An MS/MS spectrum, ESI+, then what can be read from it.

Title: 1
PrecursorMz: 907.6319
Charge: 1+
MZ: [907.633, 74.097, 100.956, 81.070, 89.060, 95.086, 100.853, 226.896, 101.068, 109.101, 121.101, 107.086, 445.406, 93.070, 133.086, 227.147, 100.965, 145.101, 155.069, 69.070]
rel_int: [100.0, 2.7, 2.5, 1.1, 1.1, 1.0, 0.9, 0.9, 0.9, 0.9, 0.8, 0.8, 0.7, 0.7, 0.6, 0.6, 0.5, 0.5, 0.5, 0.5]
Tentative composition C46H92NaO15+. Another ion of the same compound would help confirm this. tR 631 s.

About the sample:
Source given for the study: environmental samples
Acquired on: Q Exactive HF
Preparation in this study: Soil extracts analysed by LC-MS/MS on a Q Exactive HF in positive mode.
Run details: setting: forest; method: positive mode LC-MS/MS, Q Exactive HF; material: forest soil
Study: Tuebingen Forest Soil Meta-Metabolome
